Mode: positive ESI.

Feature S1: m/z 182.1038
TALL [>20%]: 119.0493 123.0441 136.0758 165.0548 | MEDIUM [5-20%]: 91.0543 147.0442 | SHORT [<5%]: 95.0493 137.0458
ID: By mass alone: 136.0758 C8H10NO+, 123.0441 C7H7O2+. Possible markers: 136.0758 (tyrosine immonium). Elutes at 37 s.

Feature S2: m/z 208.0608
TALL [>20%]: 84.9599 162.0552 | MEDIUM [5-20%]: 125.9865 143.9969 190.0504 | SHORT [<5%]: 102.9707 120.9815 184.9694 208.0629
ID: Likely formula C10H9NO4 ([M+H]+, ion C10H10NO4+). Some main peaks are unassigned, so the spectrum may be mixed. Elutes at 128 s.

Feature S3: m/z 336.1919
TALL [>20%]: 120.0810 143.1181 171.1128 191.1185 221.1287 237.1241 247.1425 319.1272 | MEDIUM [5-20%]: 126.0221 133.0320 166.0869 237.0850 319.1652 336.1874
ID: Likely formula C17H25N3O4 ([M+H]+, ion C17H26N3O4+). (p = 0.80). Elutes at 129 s.
Possible structures for C17H25N3O4 [M+H]+ (probability): Gly-Leu-Phe, CC(C)CC(NC(=O)CN)C(=O)NC(Cc1ccccc1)C(=O)O: 23%; Val-Ala-Phe, CC(NC(=O)C(N)C(C)C)C(=O)NC(Cc1ccccc1)C(=O)O: 12%; Ala-Val-Phe, CC(N)C(=O)NC(C(=O)NC(Cc1ccccc1)C(=O)O)C(C)C: 6%; Leu-Gly-Phe, CC(C)CC(N)C(=O)NCC(=O)NC(Cc1ccccc1)C(=O)O: 4%; other: 55%
Annotated peaks: 120.0810 = C8H10N+; 143.1181 = C7H15N2O+; 166.0869 = C9H12NO2+; 171.1128 = C8H15N2O2+; 191.1185 = C11H15N2O+; 221.1287 = C12H17N2O2+; 237.1241 = C12H17N2O3+ (C5H9NO lost); 319.1652 = C17H23N2O4+ (NH3 lost)

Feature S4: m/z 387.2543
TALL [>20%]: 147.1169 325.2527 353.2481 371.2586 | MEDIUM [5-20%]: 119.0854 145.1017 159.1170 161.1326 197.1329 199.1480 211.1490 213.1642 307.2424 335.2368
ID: Formula candidates: C24H35O4+ (97% of fragment height). Under C24H35O4+: peaks explained: 325.2527 C23H33O+, 307.2424 C23H31+, 213.1642 C16H21+, 211.1490 C16H19+, 199.1480 C15H19+, 197.1329 C15H17+, 161.1326 C12H17+, 159.1170 C12H15+, 147.1169 C11H15+, 145.1017 C11H13+, 119.0854 C9H11+. Elutes at 314 s.

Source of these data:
Source: Mus musculus
Instrument: Q Exactive
Material: feces
Project: IHCair BSH mouse fecal QE
Tags: mouse, fecal, hypoxia, bile salt hydrolase, bile
